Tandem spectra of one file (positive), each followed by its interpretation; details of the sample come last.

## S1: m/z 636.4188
447.3556:3 401.2033:4 400.2003:15 191.1301:2 184.0758:2 181.0519:3 177.1120:7[C8H17O4+] 161.1196:2 151.0407:3 148.1065:3 147.1016:40[C7H15O3+] 133.0860:30 117.0912:7[C6H13O2+] 104.0790:7 103.0758:100[C5H11O2+] 90.0644:3 89.0603:45[C4H9O2+] 87.0447:10[C4H7O2+]
Call: Likely formula C28H58O14 ([M+NH4]+, ion C28H62NO14+). RT = 175 s.
Ranked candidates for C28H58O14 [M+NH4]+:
- 49% COCCOCCOCCOCCOCCOCCOCCOCCOCCOCCOCCOCCOCCOC
- 51% none of these

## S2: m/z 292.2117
275.2045:35 175.1479:34[C13H19+] 165.1275:51[C11H17O+] 163.1118:29[C11H15O+] 159.1167:32[C12H15+] 155.1066:52[C9H15O2+] 153.0910:55[C9H13O2+] 149.0961:67[C10H13O+] 147.1169:77[C11H15+] 145.1012:38[C11H13+] 137.0961:34[C9H13O+] 135.1170:50[C10H15+] 135.0805:50 133.1012:53 127.1119:72[C8H15O+] 125.0962:92[C8H13O+] 125.0598:30[C7H9O2+] 123.0807:82 121.1014:35[C9H13+] 119.0858:64[C9H11+] 109.1015:65[C8H13+] 109.0652:54[C7H9O+] 107.0859:89[C8H11+] 105.0703:50[C8H9+] 99.0445:100[C5H7O2+] 95.0860:65[C7H11+] 93.0704:57[C7H9+] 81.0705:54[C6H9+]
Call: Tentative composition C14H30NO5+. Another ion of the same compound would help confirm this. RT = 181 s

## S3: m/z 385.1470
385.1464:100[precursor] 231.1259:3 165.0909:4[C10H13O2+] 161.0983:5 149.0962:3[C10H13O+] 140.0683:4 139.0753:3[C8H11O2+] 137.0963:4[C9H13O+] 137.0599:4[C8H9O2+] 133.0860:7 123.0805:4 121.0652:3[C8H9O+] 119.0857:4[C9H11+] 111.0820:5 109.1016:3[C8H13+] 109.0663:4 107.0858:4[C8H11+] 103.0758:6[C5H11O2+] 101.0612:5 99.0445:6[C5H7O2+] 97.0653:7[C6H9O+] 95.0861:4[C7H11+] 95.0497:5[C6H7O+] 93.0703:4[C7H9+] 89.0603:12[C4H9O2+] 87.0447:8[C4H7O2+] 83.0497:3[C5H7O+] 81.0705:4[C6H9+]
Call: Likely formula C16H26O9 ([M+Na]+, ion C16H26NaO9+). This scan alone may not settle the call. RT = 181 s

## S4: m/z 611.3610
611.3612:100[precursor] 313.0914:9 295.0812:3 266.1461:2 265.1432:18[C15H21O4+] 247.1331:2 217.1223:1 212.0703:2 207.1381:1 195.0432:2 193.0862:3[C11H13O3+] 189.0909:1 184.0738:2 181.0499:3[C9H9O4+] 175.0757:1 169.0496:9[C8H9O4+] 167.0702:1 152.0424:3 151.0390:61[C8H7O3+] 133.0860:2 125.0596:2 111.0444:3[C6H7O2+] 109.0286:1 95.0496:1 89.0603:4[C4H9O2+] 87.0448:2
Call: Tentative composition C27H56NaO13+. Another ion of the same compound would help confirm this. RT = 182 s

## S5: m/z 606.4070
447.3555:3 265.1479:7 191.1300:3 185.0837:2 181.0496:29[C9H9O4+] 177.1123:7[C8H17O4+] 155.0721:2 148.1069:4 147.1017:39[C7H15O3+] 137.0615:3 133.0861:24 131.0720:3 127.0403:2 123.0455:3 117.0915:5[C6H13O2+] 113.0614:3 111.0456:2 109.0663:3 107.0871:3 104.0791:6 103.0758:100[C5H11O2+] 101.0612:3 99.0456:2 95.0507:3 89.0603:38[C4H9O2+] 87.0447:13[C4H7O2+] 85.0662:2 81.0712:2
Call: Tentative composition C27H60NO13+. RT = 183 s.
Ranked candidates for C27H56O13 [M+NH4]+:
- 40% CCOCCOCCOCCOCCOCCOCCOCCOCCOCCOCCOCCOCCOC
- 6% CCCOCCOCCOCCOCCOCCOCCOCCOCCOCCOCCOCCOCCO
- 54% none of these

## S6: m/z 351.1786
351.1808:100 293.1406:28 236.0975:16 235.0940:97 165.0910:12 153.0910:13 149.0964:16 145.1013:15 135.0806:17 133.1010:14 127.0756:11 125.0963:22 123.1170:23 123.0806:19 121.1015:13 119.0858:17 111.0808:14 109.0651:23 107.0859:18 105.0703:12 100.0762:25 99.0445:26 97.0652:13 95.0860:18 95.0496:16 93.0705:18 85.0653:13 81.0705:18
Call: Small ions: 149.0964 C10H13O+, 145.1013 C11H13+, 127.0756 C7H11O2+, 125.0963 C8H13O+, 123.1170 C9H15+, 121.1015 C9H13+, 119.0858 C9H11+, 111.0808 C7H11O+, 109.0651 C7H9O+, 107.0859 C8H11+, 105.0703 C8H9+, 100.0762 C5H10NO+, 99.0445 C5H7O2+, 97.0652 C6H9O+, 95.0860 C7H11+, 95.0496 C6H7O+, 93.0705 C7H9+, 85.0653 C5H9O+, 81.0705 C6H9+. RT = 186 s

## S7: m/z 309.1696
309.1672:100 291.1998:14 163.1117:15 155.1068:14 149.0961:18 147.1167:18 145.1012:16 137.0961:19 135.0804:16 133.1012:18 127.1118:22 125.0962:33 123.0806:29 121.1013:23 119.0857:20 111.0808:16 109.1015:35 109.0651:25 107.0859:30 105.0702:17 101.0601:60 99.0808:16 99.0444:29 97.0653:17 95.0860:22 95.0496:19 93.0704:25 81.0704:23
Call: Neutral losses: C6H10O4 to 163.1117, C6H10O5 to 147.1167. Ranked ion formulas (unconfirmed): C17H25O5+, score 0.88. Assuming C17H25O5+: peaks explained: 163.1117 C11H15O+, 155.1068 C9H15O2+, 149.0961 C10H13O+, 147.1167 C11H15+, 145.1012 C11H13+, 137.0961 C9H13O+, 127.1118 C8H15O+, 125.0962 C8H13O+, 121.1013 C9H13+, 119.0857 C9H11+, 111.0808 C7H11O+, 109.1015 C8H13+, 109.0651 C7H9O+, 107.0859 C8H11+, 105.0702 C8H9+, 101.0601 C5H9O2+, 99.0808 C6H11O+, 99.0444 C5H7O2+, 97.0653 C6H9O+, 95.0860 C7H11+, 95.0496 C6H7O+, 93.0704 C7H9+, 81.0704 C6H9+. RT = 190 s

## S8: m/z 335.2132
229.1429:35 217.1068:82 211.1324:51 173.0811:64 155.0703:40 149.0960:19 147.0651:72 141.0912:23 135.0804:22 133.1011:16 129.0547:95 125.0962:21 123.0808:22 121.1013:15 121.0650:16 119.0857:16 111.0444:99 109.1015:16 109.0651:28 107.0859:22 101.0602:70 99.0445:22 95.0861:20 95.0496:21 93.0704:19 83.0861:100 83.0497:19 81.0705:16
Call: Small ions: 149.0960 C10H13O+, 129.0547 C6H9O3+, 125.0962 C8H13O+, 121.1013 C9H13+, 121.0650 C8H9O+, 119.0857 C9H11+, 111.0444 C6H7O2+, 109.1015 C8H13+, 109.0651 C7H9O+, 107.0859 C8H11+, 101.0602 C5H9O2+, 99.0445 C5H7O2+, 95.0861 C7H11+, 95.0496 C6H7O+, 93.0704 C7H9+, 83.0861 C6H11+, 83.0497 C5H7O+, 81.0705 C6H9+. RT = 190 s

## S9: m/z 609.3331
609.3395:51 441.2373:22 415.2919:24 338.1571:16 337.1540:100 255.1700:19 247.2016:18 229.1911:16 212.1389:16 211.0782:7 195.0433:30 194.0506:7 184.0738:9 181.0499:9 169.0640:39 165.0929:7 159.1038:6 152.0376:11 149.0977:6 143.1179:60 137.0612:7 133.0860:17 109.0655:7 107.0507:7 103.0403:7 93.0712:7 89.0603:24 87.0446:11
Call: Small ions: 143.1179 C7H15N2O+, 109.0655 C7H9O+, 89.0603 C4H9O2+, 87.0446 C4H7O2+. Often a marker: 89.0603 (polyethylene glycol unit); isomers are possible. RT = 193 s

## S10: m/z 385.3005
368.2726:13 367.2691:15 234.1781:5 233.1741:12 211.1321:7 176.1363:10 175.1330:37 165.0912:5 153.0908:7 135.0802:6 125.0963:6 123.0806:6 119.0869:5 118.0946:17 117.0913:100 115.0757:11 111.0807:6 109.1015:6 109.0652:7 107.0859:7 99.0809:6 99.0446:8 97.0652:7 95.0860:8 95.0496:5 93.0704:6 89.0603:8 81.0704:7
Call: Small ions: 125.0963 C8H13O+, 117.0913 C6H13O2+, 115.0757 C6H11O2+, 111.0807 C7H11O+, 109.1015 C8H13+, 109.0652 C7H9O+, 107.0859 C8H11+, 99.0809 C6H11O+, 99.0446 C5H7O2+, 97.0652 C6H9O+, 95.0860 C7H11+, 95.0496 C6H7O+, 93.0704 C7H9+, 89.0603 C4H9O2+, 81.0704 C6H9+. RT = 196 s

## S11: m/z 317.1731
317.1719:100[precursor] 300.2173:4 282.2061:6 243.1952:11 217.0838:4[C11H14NaO3+] 207.1746:5[C14H23O+] 189.1638:10[C14H21+] 147.1167:5[C11H15+] 142.1227:28 133.1012:8 123.1170:6[C9H15+] 121.1015:5[C9H13+] 119.0857:5[C9H11+] 116.0345:6 109.1016:11[C8H13+] 107.0859:6[C8H11+] 107.0508:4 105.0704:5[C8H9+] 101.0601:4[C5H9O2+] 99.0809:6[C6H11O+] 99.0446:5[C5H7O2+] 97.1016:4[C7H13+] 95.0860:10[C7H11+] 93.0703:6[C7H9+] 85.0654:7[C5H9O+] 83.0861:5[C6H11+] 81.0705:10[C6H9+] 76.0400:18
Call: Likely formula C17H26O4 ([M+Na]+, ion C17H26NaO4+). Another ion of the same compound would help confirm this. RT = 202 s

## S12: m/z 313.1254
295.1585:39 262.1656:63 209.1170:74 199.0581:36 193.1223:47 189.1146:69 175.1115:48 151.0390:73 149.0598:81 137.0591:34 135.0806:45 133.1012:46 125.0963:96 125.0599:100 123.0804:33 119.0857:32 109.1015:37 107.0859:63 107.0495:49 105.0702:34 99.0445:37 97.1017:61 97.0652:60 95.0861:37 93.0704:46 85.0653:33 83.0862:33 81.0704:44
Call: Small ions: 125.0963 C8H13O+, 125.0599 C7H9O2+, 119.0857 C9H11+, 109.1015 C8H13+, 107.0859 C8H11+, 107.0495 C7H7O+, 105.0702 C8H9+, 99.0445 C5H7O2+, 97.1017 C7H13+, 97.0652 C6H9O+, 95.0861 C7H11+, 93.0704 C7H9+, 85.0653 C5H9O+, 83.0862 C6H11+, 81.0704 C6H9+. Ranked ion formulas (unconfirmed): C19H21O2S+, score 0.24; C13H22NaO7+, score 0.21. RT = 202 s

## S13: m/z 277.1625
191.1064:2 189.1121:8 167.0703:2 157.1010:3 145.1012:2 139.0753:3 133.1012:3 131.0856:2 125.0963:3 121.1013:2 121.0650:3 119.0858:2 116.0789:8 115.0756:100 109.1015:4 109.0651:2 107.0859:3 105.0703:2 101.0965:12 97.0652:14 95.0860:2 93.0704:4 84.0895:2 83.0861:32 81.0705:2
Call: Small ions: 101.0965 C6H13O+, 97.0652 C6H9O+, 83.0861 C6H11+. RT = 203 s

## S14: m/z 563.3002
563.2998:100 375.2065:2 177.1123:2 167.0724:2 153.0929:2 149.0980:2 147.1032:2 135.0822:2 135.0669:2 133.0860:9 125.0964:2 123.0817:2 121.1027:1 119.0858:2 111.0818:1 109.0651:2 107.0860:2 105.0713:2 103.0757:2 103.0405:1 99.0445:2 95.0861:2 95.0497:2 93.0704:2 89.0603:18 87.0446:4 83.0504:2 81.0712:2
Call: Small ions: 125.0964 C8H13O+, 119.0858 C9H11+, 109.0651 C7H9O+, 107.0860 C8H11+, 103.0757 C5H11O2+, 99.0445 C5H7O2+, 95.0861 C7H11+, 95.0497 C6H7O+, 93.0704 C7H9+, 89.0603 C4H9O2+, 87.0446 C4H7O2+. Often a marker: 89.0603 (polyethylene glycol unit); isomers are possible. RT = 208 s

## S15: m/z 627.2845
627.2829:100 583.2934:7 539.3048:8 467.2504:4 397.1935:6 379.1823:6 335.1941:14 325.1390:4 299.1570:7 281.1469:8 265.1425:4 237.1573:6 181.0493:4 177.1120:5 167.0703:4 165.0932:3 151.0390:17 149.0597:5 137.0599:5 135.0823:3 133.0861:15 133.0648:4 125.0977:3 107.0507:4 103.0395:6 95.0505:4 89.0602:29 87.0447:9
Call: Small ions: 103.0395 C4H7O3+, 89.0602 C4H9O2+, 87.0447 C4H7O2+. Often a marker: 89.0602 (polyethylene glycol unit); isomers are possible. RT = 209 s

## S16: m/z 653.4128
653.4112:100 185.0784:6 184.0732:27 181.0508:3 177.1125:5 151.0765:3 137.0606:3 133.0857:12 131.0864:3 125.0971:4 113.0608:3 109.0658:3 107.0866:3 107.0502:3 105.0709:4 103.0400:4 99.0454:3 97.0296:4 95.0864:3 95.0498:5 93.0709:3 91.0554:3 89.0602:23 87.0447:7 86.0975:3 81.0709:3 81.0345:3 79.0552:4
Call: Small ions: 95.0498 C6H7O+, 89.0602 C4H9O2+, 87.0447 C4H7O2+. Often a marker: 89.0602 (polyethylene glycol unit); isomers are possible. RT = 211 s

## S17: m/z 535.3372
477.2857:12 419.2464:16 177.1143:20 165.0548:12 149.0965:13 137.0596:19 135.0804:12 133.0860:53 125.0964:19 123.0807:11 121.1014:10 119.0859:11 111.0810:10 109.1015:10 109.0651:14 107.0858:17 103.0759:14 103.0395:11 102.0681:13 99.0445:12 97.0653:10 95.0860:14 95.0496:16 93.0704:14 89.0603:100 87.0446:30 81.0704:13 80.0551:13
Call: Small ions: 149.0965 C10H13O+, 125.0964 C8H13O+, 121.1014 C9H13+, 119.0859 C9H11+, 111.0810 C7H11O+, 109.1015 C8H13+, 109.0651 C7H9O+, 107.0858 C8H11+, 103.0759 C5H11O2+, 103.0395 C4H7O3+, 99.0445 C5H7O2+, 97.0653 C6H9O+, 95.0860 C7H11+, 95.0496 C6H7O+, 93.0704 C7H9+, 89.0603 C4H9O2+, 87.0446 C4H7O2+, 81.0704 C6H9+. Often a marker: 89.0603 (polyethylene glycol unit); isomers are possible. Ranked ion formulas (unconfirmed): C29H47N2O7+, score 0.49. RT = 217 s

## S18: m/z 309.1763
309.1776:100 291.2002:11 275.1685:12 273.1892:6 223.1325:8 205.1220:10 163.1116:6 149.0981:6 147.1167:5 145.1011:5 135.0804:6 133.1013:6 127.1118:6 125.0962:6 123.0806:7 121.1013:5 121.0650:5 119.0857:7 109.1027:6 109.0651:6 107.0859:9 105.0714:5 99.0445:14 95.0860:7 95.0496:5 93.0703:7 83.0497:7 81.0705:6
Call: Small ions: 109.0651 C7H9O+, 107.0859 C8H11+, 99.0445 C5H7O2+, 95.0860 C7H11+, 95.0496 C6H7O+, 93.0703 C7H9+, 83.0497 C5H7O+, 81.0705 C6H9+. RT = 222 s

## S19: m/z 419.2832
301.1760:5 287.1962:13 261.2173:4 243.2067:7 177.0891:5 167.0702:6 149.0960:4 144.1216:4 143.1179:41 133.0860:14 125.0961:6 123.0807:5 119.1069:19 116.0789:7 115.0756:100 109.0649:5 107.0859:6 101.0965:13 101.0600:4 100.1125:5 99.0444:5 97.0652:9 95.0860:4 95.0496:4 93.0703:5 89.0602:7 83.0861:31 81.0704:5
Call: Small ions: 143.1179 C7H15N2O+, 125.0961 C8H13O+, 119.1069 C6H15O2+, 115.0756 C6H11O2+, 107.0859 C8H11+, 101.0965 C6H13O+, 100.1125 C6H14N+, 99.0444 C5H7O2+, 97.0652 C6H9O+, 89.0602 C4H9O2+, 83.0861 C6H11+, 81.0704 C6H9+. RT = 223 s

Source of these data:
Source given for the study: environmental samples
MS platform: Q Exactive
Study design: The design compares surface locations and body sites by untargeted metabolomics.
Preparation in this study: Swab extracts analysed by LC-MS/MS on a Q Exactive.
Sample metadata: area: top; material: car surface swab
Study: MS Human habitat Group 3
